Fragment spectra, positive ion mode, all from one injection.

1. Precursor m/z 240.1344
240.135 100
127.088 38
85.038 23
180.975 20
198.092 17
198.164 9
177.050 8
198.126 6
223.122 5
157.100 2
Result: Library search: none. Formula: undetermined. Precursor loses C2H2O to 198.126. Small ions: 127.088 C6H11N2O+. tR 18.0 min.

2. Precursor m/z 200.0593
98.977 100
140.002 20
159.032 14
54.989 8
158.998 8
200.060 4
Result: Reads as calcium adduct ion (CaC7H14NO3+). Estimated probability 0.58. tR 18.0 min.

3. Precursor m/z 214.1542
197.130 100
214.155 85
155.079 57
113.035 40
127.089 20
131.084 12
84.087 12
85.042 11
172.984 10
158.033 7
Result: Likely formula C10H19N3O2 ([M+H]+, ion C10H20N3O2+). A better scan would help confirm this. Estimated probability 0.73. tR 18.1 min.
Fragment ions: 113.035: C4H5N2O2+ (C6H15N lost); 197.130: C10H17N2O2+ (NH3 lost); 214.155: C10H20N3O2+ precursor

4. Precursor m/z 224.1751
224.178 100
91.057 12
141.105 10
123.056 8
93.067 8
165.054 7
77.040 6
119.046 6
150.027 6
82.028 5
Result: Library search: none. Formula: undetermined. Small ions: 77.040 C6H5+. tR 18.1 min.

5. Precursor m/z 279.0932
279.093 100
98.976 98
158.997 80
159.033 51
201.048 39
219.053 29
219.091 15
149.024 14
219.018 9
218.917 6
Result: Ion formula C18H16OP+; adduct and structure open. Some main peaks are unassigned, so the spectrum may be mixed. tR 18.1 min.

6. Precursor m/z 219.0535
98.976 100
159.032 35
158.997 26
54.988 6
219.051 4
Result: Likely metal adduct ion. Estimated probability 0.60. tR 18.1 min.

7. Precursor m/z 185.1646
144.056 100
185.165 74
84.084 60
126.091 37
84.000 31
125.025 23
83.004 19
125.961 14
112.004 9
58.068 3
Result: Ion formula probably C10H21N2O+. Some main peaks are unassigned, so the spectrum may be mixed. tR 18.2 min.

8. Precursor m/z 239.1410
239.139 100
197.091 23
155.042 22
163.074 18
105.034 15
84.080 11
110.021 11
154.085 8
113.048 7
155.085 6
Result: Ion formula probably C12H19N2O3+. This spectrum alone may not be enough to confirm it. Estimated probability 0.77. tR 18.2 min.
Ranked candidates for C12H15NO3 [M+NH4]+: Carbofuran, CNC(=O)Oc1cccc2c1OC(C)(C)C2, p=26%; other, p=74%
Fragment ions: 84.080: C5H10N+ (C7H9NO3 lost); 105.034: C7H5O+ (C5H14N2O2 lost); 154.085: C8H12NO2+ (C4H7NO lost); 197.091: C9H13N2O3+ (C3H6 lost); 239.139: C12H19N2O3+ precursor

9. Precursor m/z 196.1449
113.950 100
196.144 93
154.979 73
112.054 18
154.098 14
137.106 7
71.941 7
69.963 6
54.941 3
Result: Ion formula probably C10H18N3O+. Another ion of the same compound would help confirm this. Some main peaks are unassigned, so the spectrum may be mixed. tR 18.2 min.

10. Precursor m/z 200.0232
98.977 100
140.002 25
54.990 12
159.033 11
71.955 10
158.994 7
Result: Reads as calcium adduct ion (CaC6H10NO4+). Estimated probability 0.80. tR 18.2 min.

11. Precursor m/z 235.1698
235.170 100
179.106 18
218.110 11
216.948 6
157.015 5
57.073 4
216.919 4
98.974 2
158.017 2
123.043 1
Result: [M+H]+ of C15H22O2, probably 3,5-Ditert-butyl-4-hydroxybenzaldehyde, CC(C)(C)c1cc(C=O)cc(C(C)(C)C)c1O. tR 18.3 min.

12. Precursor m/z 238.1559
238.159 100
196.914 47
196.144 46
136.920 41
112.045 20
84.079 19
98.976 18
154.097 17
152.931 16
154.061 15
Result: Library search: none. Formula: undetermined. tR 18.3 min.

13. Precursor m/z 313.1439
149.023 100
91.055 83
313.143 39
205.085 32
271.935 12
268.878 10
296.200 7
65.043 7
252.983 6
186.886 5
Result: [M+H]+ of C19H20O4; probably Benzyl butyl phthalate, CCCCOC(=O)c1ccccc1C(=O)OCc1ccccc1 or a near isomer. Class: Benzene and substituted derivatives. A better scan would help confirm this. Estimated probability 0.80. tR 18.3 min.
Ranked candidates for C19H20O4 [M+H]+: Benzyl butyl phthalate, CCCCOC(=O)c1ccccc1C(=O)OCc1ccccc1, p=80%; other, p=20%
Fragment ions: 91.055: C7H7+; 149.023: C8H5O3+ (C11H16O lost); 205.085: C12H13O3+ (C7H8O lost); 313.143: C19H21O4+ precursor

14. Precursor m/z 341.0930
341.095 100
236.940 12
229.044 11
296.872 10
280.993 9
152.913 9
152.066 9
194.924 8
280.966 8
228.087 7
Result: Ion formula probably C19H18O4P+. tR 18.4 min.

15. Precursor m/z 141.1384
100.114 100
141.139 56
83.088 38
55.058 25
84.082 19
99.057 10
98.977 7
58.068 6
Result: Ion formula probably C8H17N2+. Some main peaks are unassigned, so the spectrum may be mixed. tR 18.4 min.

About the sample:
Sample origin: Homo sapiens
Clinical group: scleroderma with PAH
Method: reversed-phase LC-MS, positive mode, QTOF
Material: plasma
Treatment: peak exercise
Dataset: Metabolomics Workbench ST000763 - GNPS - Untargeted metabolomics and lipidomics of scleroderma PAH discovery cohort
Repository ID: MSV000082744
